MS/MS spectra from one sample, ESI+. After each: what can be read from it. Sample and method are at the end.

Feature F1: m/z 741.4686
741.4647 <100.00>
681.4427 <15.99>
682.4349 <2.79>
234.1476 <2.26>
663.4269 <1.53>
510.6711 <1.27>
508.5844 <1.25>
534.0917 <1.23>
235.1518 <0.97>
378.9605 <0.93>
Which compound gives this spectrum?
Ion formula probably C45H66NaO7+. A better scan would help confirm this. tR 469 s.

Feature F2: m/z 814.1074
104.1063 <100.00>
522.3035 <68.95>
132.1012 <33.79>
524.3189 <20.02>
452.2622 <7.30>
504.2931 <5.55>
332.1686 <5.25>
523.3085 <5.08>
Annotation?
Low-mass fragments fit 132.1012 C6H14NO2+, 104.1063 C5H14NO+. tR 480 s.

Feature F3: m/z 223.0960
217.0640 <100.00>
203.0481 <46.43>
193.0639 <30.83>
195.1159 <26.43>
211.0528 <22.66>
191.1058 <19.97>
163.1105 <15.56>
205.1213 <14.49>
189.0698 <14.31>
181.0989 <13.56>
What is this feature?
The ion is C12H15O4+. A better scan would help confirm this. tR 466 s.

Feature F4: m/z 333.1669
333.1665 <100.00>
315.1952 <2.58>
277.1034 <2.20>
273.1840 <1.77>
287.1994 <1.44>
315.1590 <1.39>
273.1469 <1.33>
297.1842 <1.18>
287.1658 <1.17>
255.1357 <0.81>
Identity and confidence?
Ion formula probably C17H26NaO5+. Another ion of the same compound would help confirm this. tR 485 s.

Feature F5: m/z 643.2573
367.1344 <100.00> C16H24NaO8+
281.0982 <82.47> C12H18NaO6+
453.1715 <62.84> C20H30NaO10+ (C8H14O5 lost)
385.1450 <62.11> C16H26NaO9+
299.1089 <41.28> C12H20NaO7+
471.1806 <32.03> C20H32NaO11+ (C8H12O4 lost)
539.2086 <25.90>
195.0618 <22.63> C8H12NaO4+
557.2197 <22.05>
213.0729 <14.20> C8H14NaO5+
What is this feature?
Likely CC(O)CC(=O)OC(C)CC(=O)OC(C)CC(=O)OC(C)CC(=O)OC(C)CC(=O)OC(C)CC(=O)OC(C)CC(=O)O (C28H44O15, [M+Na]+). Class: Carboxylic acids and derivatives. tR 463 s.
Ranked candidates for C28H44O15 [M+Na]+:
  CC(O)CC(=O)OC(C)CC(=O)OC(C)CC(=O)OC(C)CC(=O)OC(C)CC(=O)OC(C)CC(=O)OC(C)CC(=O)O: 0.78
  something else: 0.22

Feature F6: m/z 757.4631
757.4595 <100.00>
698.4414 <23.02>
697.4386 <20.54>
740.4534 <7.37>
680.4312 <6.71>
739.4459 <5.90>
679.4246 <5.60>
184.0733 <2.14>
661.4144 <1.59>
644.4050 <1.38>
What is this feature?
Ion formula probably C42H65N2O10+. A better scan would help confirm this. tR 482 s.

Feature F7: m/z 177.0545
149.0227 <100.00> C8H5O3+ (C2H4 lost)
Which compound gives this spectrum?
Tentatively Monoethyl phthalate, CCOC(=O)c1ccccc1C(=O)O (C10H10O4, [M+H-H2O]+). tR 476 s.
Ranked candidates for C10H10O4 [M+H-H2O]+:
  Monoethyl phthalate, CCOC(=O)c1ccccc1C(=O)O: 0.65
  something else: 0.35

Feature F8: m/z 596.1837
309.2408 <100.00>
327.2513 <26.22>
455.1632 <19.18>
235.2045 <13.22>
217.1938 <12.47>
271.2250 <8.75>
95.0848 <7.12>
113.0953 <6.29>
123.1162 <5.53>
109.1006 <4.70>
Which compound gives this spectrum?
Losses from the precursor: C2H8NO4P to 455.1632. Low-mass fragments fit 123.1162 C9H15+, 113.0953 C7H13O+, 95.0848 C7H11+. tR 472 s.

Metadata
Source given for the study: environmental samples
Acquired on: LTQ Orbitrap Elite
Material: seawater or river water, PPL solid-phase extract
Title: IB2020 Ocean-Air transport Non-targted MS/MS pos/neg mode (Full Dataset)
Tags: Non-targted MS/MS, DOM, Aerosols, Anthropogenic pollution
